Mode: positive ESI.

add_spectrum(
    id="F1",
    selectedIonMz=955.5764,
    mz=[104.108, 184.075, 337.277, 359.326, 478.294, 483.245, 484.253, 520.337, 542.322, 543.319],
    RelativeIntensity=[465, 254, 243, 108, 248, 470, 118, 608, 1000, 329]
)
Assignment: Best ion formula, uncertain: C46H89N2O14P2+. A better scan would help confirm this. RT 339 s.
Peak formulas, by exact mass: 542.322 C28H49NO7P+; 359.326 C20H43N2O3+; 184.075 C12H10NO+; 104.108 C5H14NO+

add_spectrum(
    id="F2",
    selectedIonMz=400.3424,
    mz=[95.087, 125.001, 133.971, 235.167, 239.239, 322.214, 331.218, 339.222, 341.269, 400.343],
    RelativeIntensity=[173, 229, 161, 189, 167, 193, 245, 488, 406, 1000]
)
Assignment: Mass differences fit C3H9N to 341.269. Small ions: 95.087 C7H11+. Formula: undetermined. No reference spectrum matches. RT 399 s.

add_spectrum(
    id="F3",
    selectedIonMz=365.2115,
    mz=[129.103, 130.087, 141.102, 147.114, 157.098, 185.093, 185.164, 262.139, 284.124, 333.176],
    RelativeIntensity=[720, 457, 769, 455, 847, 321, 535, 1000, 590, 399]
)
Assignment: Small ions: 129.103 C6H13N2O+. Formula: undetermined. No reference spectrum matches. RT 50 s.

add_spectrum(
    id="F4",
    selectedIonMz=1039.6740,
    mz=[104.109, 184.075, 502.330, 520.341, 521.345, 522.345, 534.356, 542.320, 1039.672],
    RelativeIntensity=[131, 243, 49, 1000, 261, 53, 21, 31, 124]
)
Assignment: Best ion formula, uncertain: C52H101N2O14P2+. A better scan would help confirm this. Some main peaks are unassigned, so the spectrum may be mixed. RT 340 s.

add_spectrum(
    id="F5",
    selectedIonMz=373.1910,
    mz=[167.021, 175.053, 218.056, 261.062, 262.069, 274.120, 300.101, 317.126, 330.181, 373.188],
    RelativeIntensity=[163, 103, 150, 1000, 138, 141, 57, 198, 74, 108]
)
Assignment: Reads as calcium adduct ion (CaC15H31N3O5+). A better scan would help confirm this. RT 248 s.

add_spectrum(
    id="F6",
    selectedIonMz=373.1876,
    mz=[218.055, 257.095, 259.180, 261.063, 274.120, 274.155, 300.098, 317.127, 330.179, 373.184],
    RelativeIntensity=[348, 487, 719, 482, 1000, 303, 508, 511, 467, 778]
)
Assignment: Ion C19H25N4O4+, likely [M+H]+ of C19H24N4O4; structure open. A better scan would help confirm this. RT 250 s.
Peak formulas, by exact mass: 373.184 precursor; 330.179 C18H24N3O3+ loss of HNCO; 300.098 C15H14N3O4+ loss of C4H11N; 274.155 C15H20N3O2+ loss of C4H5NO2; 261.063 C11H9N4O4+ loss of C8H16; 259.180 C16H23N2O+ loss of C3H2N2O3; 218.055 C10H8N3O3+ loss of C9H17NO

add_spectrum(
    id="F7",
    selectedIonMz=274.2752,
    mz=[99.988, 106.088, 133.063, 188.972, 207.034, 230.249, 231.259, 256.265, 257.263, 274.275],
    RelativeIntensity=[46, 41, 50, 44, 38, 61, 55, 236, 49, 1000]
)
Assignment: Best ion formula, uncertain: C16H36NO2+. RT 251 s.

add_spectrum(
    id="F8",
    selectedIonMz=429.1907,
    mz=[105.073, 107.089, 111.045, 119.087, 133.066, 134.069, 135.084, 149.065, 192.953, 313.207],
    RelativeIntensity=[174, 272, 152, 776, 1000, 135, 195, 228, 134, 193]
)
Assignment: Composition C24H29O7+; not identified further. A better scan would help confirm this. Some main peaks are unassigned, so the spectrum may be mixed. RT 254 s.

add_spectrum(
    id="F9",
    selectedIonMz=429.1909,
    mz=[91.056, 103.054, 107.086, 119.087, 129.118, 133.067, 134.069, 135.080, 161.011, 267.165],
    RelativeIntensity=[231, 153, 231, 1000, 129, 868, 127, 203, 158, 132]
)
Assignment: Composition C24H29O7+; not identified further. Some main peaks are unassigned, so the spectrum may be mixed. RT 249 s.

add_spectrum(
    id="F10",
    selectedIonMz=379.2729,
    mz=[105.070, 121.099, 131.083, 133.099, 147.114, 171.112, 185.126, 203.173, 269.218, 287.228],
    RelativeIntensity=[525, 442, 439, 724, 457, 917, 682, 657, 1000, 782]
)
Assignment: Small ions: 105.070 C8H9+. Formula: undetermined. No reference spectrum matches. RT 464 s.

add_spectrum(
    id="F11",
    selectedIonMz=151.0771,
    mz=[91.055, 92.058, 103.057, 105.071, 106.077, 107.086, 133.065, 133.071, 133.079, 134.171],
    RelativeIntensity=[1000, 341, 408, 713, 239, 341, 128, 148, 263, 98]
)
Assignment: Mass differences fit CO2 to 107.086, CH2O2 to 105.071, C2H4O2 to 91.055. Small ions: 107.086 C8H11+, 91.055 C7H7+. Possible markers: 91.055 (benzyl or tropylium). Formula: undetermined. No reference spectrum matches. RT 209 s.

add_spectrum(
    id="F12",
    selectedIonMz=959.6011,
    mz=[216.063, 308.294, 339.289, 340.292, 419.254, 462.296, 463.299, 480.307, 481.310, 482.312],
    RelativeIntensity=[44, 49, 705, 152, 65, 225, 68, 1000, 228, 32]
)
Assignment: Likely the lipid LPE 18:1 (C23H46NO7P, [2M+H]+). This ion alone may not settle the call. RT 367 s.
Peak formulas, by exact mass: 308.294 C20H38NO+

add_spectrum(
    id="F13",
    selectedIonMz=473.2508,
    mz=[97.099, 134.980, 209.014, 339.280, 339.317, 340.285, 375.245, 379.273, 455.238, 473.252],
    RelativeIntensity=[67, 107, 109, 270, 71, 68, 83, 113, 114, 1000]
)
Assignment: Mass differences fit H2O to 455.238. Formula candidates: C23H41N2O4S2+ (78% of fragment height). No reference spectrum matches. RT 420 s.

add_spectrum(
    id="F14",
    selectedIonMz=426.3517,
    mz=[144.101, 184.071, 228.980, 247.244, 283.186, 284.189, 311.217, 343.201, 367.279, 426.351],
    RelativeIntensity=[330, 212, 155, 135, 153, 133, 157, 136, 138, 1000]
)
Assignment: Mass differences fit C3H9N to 367.279. Formula: undetermined. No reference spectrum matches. RT 418 s.

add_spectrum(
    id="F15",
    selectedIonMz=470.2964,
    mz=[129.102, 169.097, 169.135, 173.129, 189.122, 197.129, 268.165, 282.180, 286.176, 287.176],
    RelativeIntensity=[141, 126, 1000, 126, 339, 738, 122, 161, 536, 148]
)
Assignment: Ion C22H40N5O6+, likely [M+H]+ of C22H39N5O6; structure open. Likely class: Polypeptides. RT 138 s.
Peak formulas, by exact mass: 286.176 C13H24N3O4+ loss of C9H16N2O2; 282.180 C14H24N3O3+ loss of C8H16N2O3; 268.165 C13H22N3O3+; 197.129 C10H17N2O2+; 173.129 C8H17N2O2+; 169.097 C8H13N2O2+; 129.102 C6H13N2O+
Structure candidates for C22H39N5O6 [M+H]+, most likely first: CC(C)CC(N)C(=O)NC(C)C(=O)N1CCCC1C(=O)NC(C(=O)NC(C)C(=O)O)C(C)C (in silico) (7%); CCC(C)C(N)C(=O)NC(C)C(=O)N1CCCC1C(=O)NC(C(=O)NC(C)C(=O)O)C(C)C (in silico) (6%); CC(C)CC(=O)NC(CCN)C(=O)N1CCCC1C(=O)NC(C(=O)NC(C)C(=O)O)C(C)C (in silico) (3%); other (84%)

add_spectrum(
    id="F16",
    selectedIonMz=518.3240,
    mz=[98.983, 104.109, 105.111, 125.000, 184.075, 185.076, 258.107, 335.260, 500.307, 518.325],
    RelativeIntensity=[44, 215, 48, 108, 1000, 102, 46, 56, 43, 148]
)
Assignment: A weak lead: LPC 18:3, C26H48NO7P, [M+H]+. A better scan would help confirm this. RT 314 s.
Peak formulas, by exact mass: 518.325 precursor; 184.075 C12H10NO+; 125.000 C2H6O4P+; 98.983 H4O4P+

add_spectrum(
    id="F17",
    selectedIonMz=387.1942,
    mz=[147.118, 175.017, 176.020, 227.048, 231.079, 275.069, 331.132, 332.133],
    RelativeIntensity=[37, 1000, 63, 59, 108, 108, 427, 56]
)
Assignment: Best ion formula, uncertain: C19H32O6P+. RT 290 s.

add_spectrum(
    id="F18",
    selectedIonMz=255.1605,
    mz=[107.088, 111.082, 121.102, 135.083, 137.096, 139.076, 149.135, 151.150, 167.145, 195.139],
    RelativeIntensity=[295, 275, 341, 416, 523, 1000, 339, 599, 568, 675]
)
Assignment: Composition C14H23O4+; not identified further. Some main peaks are unassigned, so the spectrum may be mixed. RT 241 s.

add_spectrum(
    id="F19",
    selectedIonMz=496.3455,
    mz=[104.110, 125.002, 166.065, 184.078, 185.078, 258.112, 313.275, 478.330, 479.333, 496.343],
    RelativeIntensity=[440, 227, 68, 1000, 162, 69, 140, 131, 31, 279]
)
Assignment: Composition C24H51NO7P+; not identified further. Some main peaks are unassigned, so the spectrum may be mixed. RT 353 s.

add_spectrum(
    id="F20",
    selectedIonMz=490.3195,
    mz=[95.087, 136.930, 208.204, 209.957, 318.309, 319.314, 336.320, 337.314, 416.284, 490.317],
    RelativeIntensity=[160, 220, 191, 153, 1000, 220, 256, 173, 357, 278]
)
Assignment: Formula: undetermined. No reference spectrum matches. RT 402 s.

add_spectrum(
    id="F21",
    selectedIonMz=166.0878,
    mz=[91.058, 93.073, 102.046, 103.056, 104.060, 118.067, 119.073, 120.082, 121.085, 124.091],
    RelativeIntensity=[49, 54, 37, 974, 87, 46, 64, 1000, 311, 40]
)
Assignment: Best ion formula, uncertain: C9H12NO2+. Some main peaks are unassigned, so the spectrum may be mixed. RT 35 s.

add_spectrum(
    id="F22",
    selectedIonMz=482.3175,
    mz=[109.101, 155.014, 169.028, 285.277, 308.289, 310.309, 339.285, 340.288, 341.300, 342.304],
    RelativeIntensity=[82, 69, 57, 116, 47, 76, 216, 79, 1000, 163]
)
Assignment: Best ion formula, uncertain: C23H47NO7P+. The selected precursor is its M+2 isotope peak. RT 397 s.

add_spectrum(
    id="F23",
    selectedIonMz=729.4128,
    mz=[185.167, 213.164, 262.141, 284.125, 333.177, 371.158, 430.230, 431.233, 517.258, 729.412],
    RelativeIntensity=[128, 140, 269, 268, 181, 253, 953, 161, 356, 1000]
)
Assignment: Ion C32H57N8O11+, likely [M+H]+ of C32H56N8O11; structure open. A better scan would help confirm this. RT 63 s.
Peak formulas, by exact mass: 729.412 precursor; 213.164 C16H21+
Structure candidates for C32H56N8O11 [M+H]+, most likely first: CC(C)CC(NC(=O)C(N)C(C)C)C(=O)NC(CO)C(=O)N1CCCC1C(=O)NC(C)C(=O)NC(CC(=O)O)C(=O)NC(CCCCN)C(=O)O (30%); other (70%)

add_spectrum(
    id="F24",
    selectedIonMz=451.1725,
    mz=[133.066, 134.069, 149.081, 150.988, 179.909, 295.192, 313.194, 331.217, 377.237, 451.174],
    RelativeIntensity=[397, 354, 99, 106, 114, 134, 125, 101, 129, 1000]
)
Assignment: Composition C24H28NaO7+; not identified further. This ion alone may not settle the call. RT 251 s.

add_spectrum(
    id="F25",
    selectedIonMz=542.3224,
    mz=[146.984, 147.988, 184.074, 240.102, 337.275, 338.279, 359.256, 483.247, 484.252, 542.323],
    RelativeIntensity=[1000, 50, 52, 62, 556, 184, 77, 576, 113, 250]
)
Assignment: Ion C26H50NNaO7P+, likely [M+Na]+ of C26H50NO7P; structure open. Likely class: Glycerophospholipids. RT 331 s.
Peak formulas, by exact mass: 542.323 precursor; 483.247 C23H41NaO7P+ loss of C3H9N; 240.102 C15H14NO2+; 146.984 C4H4O4P+

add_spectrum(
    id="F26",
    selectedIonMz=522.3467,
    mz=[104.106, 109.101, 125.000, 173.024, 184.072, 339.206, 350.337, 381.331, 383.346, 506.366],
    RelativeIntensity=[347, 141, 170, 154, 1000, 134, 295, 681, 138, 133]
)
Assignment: Small ions: 109.101 C8H13+, 104.106 C5H14NO+. Possible markers: 104.106 (choline). Formula: undetermined. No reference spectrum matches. RT 445 s.

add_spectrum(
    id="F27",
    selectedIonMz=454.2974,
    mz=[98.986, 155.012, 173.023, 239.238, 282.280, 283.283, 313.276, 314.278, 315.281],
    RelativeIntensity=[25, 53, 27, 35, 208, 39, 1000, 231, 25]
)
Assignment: A weak lead: LPE 16:0, C21H44NO7P, [M+H]+. RT 350 s.

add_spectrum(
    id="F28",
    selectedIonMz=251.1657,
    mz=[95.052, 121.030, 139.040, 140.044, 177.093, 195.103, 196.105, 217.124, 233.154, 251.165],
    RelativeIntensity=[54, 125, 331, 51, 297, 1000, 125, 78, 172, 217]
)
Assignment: Composition C15H23O3+; not identified further. A better scan would help confirm this. RT 306 s.

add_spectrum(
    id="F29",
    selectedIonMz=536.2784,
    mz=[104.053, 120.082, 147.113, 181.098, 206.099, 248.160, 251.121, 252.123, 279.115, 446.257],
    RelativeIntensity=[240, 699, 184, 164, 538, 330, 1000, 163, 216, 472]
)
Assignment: Formula: undetermined. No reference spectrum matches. RT 170 s.

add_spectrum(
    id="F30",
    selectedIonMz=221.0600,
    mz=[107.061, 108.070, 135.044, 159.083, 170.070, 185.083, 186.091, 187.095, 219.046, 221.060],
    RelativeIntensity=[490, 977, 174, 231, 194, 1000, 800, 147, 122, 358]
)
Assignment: Composition C10H10ClN4+; not identified further. A better scan would help confirm this. RT 34 s.

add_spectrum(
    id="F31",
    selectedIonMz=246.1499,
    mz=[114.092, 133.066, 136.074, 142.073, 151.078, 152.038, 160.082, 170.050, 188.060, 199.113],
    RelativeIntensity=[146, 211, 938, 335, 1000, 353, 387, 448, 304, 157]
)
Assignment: Small ions: 114.092 C6H12NO+. Formula: undetermined. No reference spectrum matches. RT 61 s.

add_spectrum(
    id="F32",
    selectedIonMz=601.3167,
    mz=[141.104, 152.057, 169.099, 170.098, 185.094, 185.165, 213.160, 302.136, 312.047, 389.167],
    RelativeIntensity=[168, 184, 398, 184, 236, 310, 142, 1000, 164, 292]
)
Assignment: Best ion formula, uncertain: C26H45N6O10+. A better scan would help confirm this. RT 134 s.
Peak formulas, by exact mass: 389.167 C15H25N4O8+; 213.160 C11H21N2O2+; 185.165 C10H21N2O+; 152.057 C5H6N5O+

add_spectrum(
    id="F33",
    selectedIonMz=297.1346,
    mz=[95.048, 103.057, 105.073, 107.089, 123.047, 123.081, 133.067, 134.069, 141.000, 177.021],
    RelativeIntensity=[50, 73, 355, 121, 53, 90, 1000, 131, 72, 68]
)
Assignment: Best ion formula, uncertain: C15H21O6+. A better scan would help confirm this. Some main peaks are unassigned, so the spectrum may be mixed. RT 271 s.

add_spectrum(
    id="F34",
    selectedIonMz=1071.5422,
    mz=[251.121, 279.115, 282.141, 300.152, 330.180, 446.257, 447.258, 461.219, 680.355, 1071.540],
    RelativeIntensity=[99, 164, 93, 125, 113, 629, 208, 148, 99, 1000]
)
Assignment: Formula: undetermined. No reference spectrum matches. RT 170 s.

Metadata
Organism or sample type: Homo sapiens
MS platform: maXis
Method: organic extract, maXis
Material: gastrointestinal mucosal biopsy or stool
Data set: Human dataset
MassIVE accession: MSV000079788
